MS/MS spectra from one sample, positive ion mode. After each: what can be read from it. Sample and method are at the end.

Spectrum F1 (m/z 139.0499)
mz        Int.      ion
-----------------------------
93.045    100       C5H5N2+ loss of CH2O2
121.039   55        C6H5N2O+ loss of H2O
137.045   23
119.035   17
95.061    15        C5H7N2+ loss of CO2
110.036   12
94.066    12
94.048    11
139.050   10
137.072   7
81.046    6         C4H5N2+ loss of C2H2O2
96.045    4         C5H6NO+ loss of HNCO
66.034    4         C4H4N+ loss of C2H3NO2
ID: Likely Urocanic acid, O=C(O)C=Cc1cnc[nH]1 (C6H6N2O2, [M+H]+). Class: Azoles. RT = 6 s.
Possible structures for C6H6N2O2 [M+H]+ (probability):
- Urocanic acid, O=C(O)C=Cc1cnc[nH]1, p=0.82
- 2-(1H-pyrimidin-6-ylidene)acetic acid, O=C(O)C=C1C=CN=CN1, p=0.06
- not listed, p=0.12

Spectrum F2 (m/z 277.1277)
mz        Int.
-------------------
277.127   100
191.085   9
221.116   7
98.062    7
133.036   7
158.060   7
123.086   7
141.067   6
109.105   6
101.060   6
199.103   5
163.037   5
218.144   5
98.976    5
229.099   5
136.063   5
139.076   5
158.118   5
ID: The ion is C11H18N4NaO3+. Another ion of the same compound would help confirm this. RT = 21 s

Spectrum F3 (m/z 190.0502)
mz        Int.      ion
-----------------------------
162.055   100       C9H8NO2+ loss of CO
144.045   40        C9H6NO+ loss of CH2O2
116.050   26        C8H6N+ loss of C2H2O3
163.056   11
89.039    8         C7H5+
190.049   7         precursor
146.064   7
ID: Likely Kynurenic acid, O=C(O)c1cc(=O)c2ccccc2[nH]1 (C10H7NO3, [M+H]+). Class: Quinolines and derivatives. RT = 73 s.
Possible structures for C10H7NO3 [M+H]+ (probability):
- Kynurenic acid, O=C(O)c1cc(=O)c2ccccc2[nH]1, p=0.78
- 8-hydroxy-2-quinolinecarboxylic acid, O=C(O)c1ccc2cccc(O)c2n1, p=0.05
- not listed, p=0.17

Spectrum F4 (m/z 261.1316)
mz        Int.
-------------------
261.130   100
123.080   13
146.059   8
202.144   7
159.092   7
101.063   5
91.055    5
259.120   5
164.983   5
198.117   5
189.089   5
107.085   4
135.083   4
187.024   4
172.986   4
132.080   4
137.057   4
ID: Ion formula probably C10H22NaO6+. Another ion of the same compound would help confirm this. RT = 51 s

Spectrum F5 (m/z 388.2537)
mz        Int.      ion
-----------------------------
133.086   100       C6H13O3+
89.060    99        C4H9O2+
177.112   30        C8H17O4+
371.228   13        C16H35O9+ loss of NH3
224.055   9
327.200   7         C14H31O8+ loss of C2H7NO
178.047   6
131.068   5
164.036   4
135.099   4
134.088   4
221.139   4
ID: Likely Octaethylene glycol, OCCOCCOCCOCCOCCOCCOCCOCCO (C16H34O9, [M+NH4]+). Class: Organooxygen compounds. RT = 191 s.
Possible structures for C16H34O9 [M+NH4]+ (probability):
- Octaethylene glycol, OCCOCCOCCOCCOCCOCCOCCOCCO, p=0.87
- not listed, p=0.13

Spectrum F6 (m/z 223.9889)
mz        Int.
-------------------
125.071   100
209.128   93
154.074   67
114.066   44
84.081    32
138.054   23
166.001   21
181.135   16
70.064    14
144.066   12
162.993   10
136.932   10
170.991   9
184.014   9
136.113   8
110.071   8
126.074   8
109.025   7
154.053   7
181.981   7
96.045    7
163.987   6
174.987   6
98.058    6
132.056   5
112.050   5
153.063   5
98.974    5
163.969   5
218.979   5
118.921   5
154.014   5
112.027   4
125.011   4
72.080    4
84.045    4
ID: Likely inorganic or metal-containing ion. A better scan would help confirm this. RT = 5 s

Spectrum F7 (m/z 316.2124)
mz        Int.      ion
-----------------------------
102.091   100       C5H12NO+
123.116   48        C9H15+
316.212   30        precursor
128.105   17
84.080    14        C5H10N+
115.038   13        C5H7O3+
81.070    10        C6H9+
149.058   10
95.087    9         C7H11+
159.114   9
103.098   7
86.098    7
259.122   7
281.065   6
146.106   6
135.088   5
121.102   5         C9H13+
ID: Ion C16H30NO5+, likely [M+H]+ of C16H29NO5; structure open. RT = 153 s.
Possible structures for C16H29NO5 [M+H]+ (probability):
- COC(=O)CCC(=O)OCCN1C(C)(C)CC(O)CC1(C)C, p=0.11
- CC1(C)CC(OC(=O)CCCC(=O)O)CC(C)(C)N1CCO (in silico), p=0.03
- COC(=O)CCC(=O)OC1CC(C)(C)N(CCO)C(C)(C)C1 (in silico), p=0.03
- not listed, p=0.83

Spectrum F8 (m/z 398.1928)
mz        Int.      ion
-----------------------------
352.188   100       C17H26N3O5+ loss of CH2O2
398.192   61        precursor
334.177   24        C17H24N3O4+ loss of CH2O2 + H2O
156.076   17        C6H10N3O2+
316.164   16        C17H22N3O3+ loss of CH6O4
110.071   16        C5H8N3+
319.162   12
353.185   12
317.153   12
289.159   10
354.238   10
157.016   7
335.180   5
273.164   5
177.070   5         C14H9+
164.076   5
207.122   5         C9H19O5+
111.046   4
245.931   4
115.959   4
ID: Ion formula probably C18H28N3O7+. RT = 169 s

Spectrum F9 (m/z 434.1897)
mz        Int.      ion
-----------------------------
434.189   100       precursor
169.096   55        C8H13N2O2+
201.069   46
323.157   28        C12H27N4O2S2+
127.086   23        C6H11N2O+
392.177   17        C15H30N5O3S2+ loss of C2H2O
272.143   16        C12H22N3O2S+
416.175   15        C17H30N5O3S2+ loss of H2O
257.196   12
306.129   11
159.059   11        C6H11N2OS+
235.057   10
183.112   10
417.163   9         C17H29N4O4S2+ loss of NH3
240.173   8
202.074   8
267.183   7
170.100   7
375.151   6         C15H27N4O3S2+ loss of C2H5NO
347.159   6         C14H27N4O2S2+ loss of C3H5NO2
374.166   6         C15H28N5O2S2+ loss of C2H4O2
151.086   6         C8H11N2O+
84.081    5         C5H10N+
218.095   5
393.174   5
260.147   5
173.079   5
289.163   5
198.160   5         C10H20N3O+
112.112   4         C7H14N+
418.167   4
248.096   4         C10H18NO4S+
252.086   4
363.110   4
130.083   4
150.004   4
ID: Ion C17H32N5O4S2+, likely [M+H]+ of C17H31N5O4S2; structure open. A better scan would help confirm this. RT = 17 s

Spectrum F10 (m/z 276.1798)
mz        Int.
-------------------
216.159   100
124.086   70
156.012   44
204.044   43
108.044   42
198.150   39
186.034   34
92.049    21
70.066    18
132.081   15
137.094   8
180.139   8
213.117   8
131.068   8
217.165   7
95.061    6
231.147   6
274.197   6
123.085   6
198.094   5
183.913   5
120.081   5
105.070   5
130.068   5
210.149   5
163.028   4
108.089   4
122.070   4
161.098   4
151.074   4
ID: Losses from the precursor: C2H4O2 to 216.159. Fragments with one fitting formula: 132.081 C9H10N+, 95.061 C5H7N2+, 70.066 C4H8N+. RT = 168 s

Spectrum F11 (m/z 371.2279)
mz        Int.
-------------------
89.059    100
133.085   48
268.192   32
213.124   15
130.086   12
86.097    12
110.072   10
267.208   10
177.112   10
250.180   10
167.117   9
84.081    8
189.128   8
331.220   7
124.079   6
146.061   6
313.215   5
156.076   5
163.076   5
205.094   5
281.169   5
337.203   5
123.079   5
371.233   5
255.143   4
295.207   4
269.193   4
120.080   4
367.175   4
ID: Fragments with one fitting formula: 89.059 C4H9O2+, 86.097 C5H12N+, 84.081 C5H10N+. RT = 191 s

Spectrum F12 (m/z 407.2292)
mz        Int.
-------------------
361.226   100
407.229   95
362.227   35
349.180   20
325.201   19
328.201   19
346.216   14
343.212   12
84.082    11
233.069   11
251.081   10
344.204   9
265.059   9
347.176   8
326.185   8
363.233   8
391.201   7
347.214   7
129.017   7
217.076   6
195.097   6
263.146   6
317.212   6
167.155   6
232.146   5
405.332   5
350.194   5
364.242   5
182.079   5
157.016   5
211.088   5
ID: Losses from the precursor: CH2O2 to 361.226, CH2O2 + H2O to 343.212. Fragments with one fitting formula: 167.155 C10H19N2+, 84.082 C5H10N+. Formula candidates: C25H31N2O3+ 0.26. RT = 190 s

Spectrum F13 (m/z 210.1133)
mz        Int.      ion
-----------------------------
164.106   100       C10H14NO+ loss of CH2O2
119.074   39
105.071   28        C8H9+
91.055    28        C7H7+ benzyl/tropylium
120.081   25        C8H10N+ phenylalanine immonium
118.066   24        C8H8N+ loss of C3H8O3
129.071   22        C10H9+ loss of CH7NO3
103.056   18
146.097   17        C10H12N+ loss of CH2O2 + H2O
130.067   14
151.085   13
79.054    11        C6H7+
146.059   11        C9H8NO+ loss of C2H8O2
117.059   10
131.073   9
165.111   8
167.116   8
191.117   7
181.097   6
128.051   6         C9H6N+ loss of C2H10O3
144.081   6         C10H10N+ loss of CH6O3
92.059    6
107.050   5         C7H7O+
95.060    5
120.046   5         C7H6NO+ loss of C4H10O2
151.015   5
93.069    5         C7H9+
ID: Likely 2-(2-hydroxyethylamino)-3-phenylpropanoic acid, O=C(O)C(Cc1ccccc1)NCCO (C11H15NO3, [M+H]+). RT = 23 s.
Possible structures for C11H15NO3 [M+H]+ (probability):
- 2-(2-hydroxyethylamino)-3-phenylpropanoic acid, O=C(O)C(Cc1ccccc1)NCCO, p=0.70
- not listed, p=0.30

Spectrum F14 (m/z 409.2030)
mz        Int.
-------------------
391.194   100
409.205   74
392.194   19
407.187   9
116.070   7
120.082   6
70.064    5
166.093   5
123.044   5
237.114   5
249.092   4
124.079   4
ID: Losses from the precursor: H2O to 391.194. Fragments with one fitting formula: 120.082 C8H10N+, 116.070 C5H10NO2+, 70.064 C4H8N+. RT = 184 s

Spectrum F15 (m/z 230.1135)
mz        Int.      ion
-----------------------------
230.113   100       precursor
184.108   95        C8H14N3O2+ loss of CH2O2
142.086   72        C7H12NO2+ loss of C2H4N2O2
70.065    50        C4H8N+
139.086   32        C7H11N2O+ loss of C2H5NO3
141.065   29        C6H9N2O2+ loss of C3H7NO2
159.076   24        C6H11N2O3+ loss of C3H5NO
113.071   21        C5H9N2O+
138.103   21        C7H12N3+ loss of C2H4O4
212.104   19        C9H14N3O3+ loss of H2O
166.097   18        C8H12N3O+ loss of CH2O2 + H2O
115.085   14        C5H11N2O+
97.076    14        C5H9N2+
114.055   13        C5H8NO2+
116.069   12        C5H10NO2+
114.091   10        C6H12NO+
96.083    10
138.057   10
143.089   10
80.050    8         C5H6N+
95.061    7         C5H7N2+
115.063   7
121.077   7         C7H9N2+
123.090   6         C7H11N2+
111.081   6         C7H11O+
71.051    6         C4H7O+
98.059    6         C5H8NO+
185.106   6
184.058   5
99.022    5
99.043    5         C5H7O2+
127.073   5
189.115   5
140.084   5
155.079   4
109.063   4
ID: Ion C9H16N3O4+, likely [M+H]+ of C9H15N3O4; structure open. A better scan would help confirm this. RT = 14 s

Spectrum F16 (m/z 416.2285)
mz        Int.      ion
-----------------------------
202.107   100       C9H16NO4+
216.122   45        C10H18NO4+
145.050   32        C6H9O4+
123.117   31        C9H15+
416.232   12        precursor
115.039   12        C5H7O3+
173.078   11
228.122   10        C11H18NO4+
159.064   9         C7H11O4+
217.129   9
203.109   9
99.044    8         C5H7O2+
81.070    7         C6H9+
102.091   7         C5H12NO+
159.090   7
414.207   7
143.044   6
201.068   6         C16H9+
110.070   6
414.265   6
223.052   5
157.069   5
201.053   5         C12H9O3+
274.119   5
242.137   5         C12H20NO4+
223.107   5
169.062   5
199.069   4
130.068   4
163.095   4         C7H15O4+
191.070   4         C11H11O3+
120.079   4
ID: Ion C20H34NO8+, likely [M+H]+ of C20H33NO8; structure open. A better scan would help confirm this. RT = 199 s

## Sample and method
Species: Homo sapiens
MS platform: maXis
Material: feces (swab extract)
Extract: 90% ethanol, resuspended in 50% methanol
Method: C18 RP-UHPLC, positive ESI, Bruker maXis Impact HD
Title: feeding study
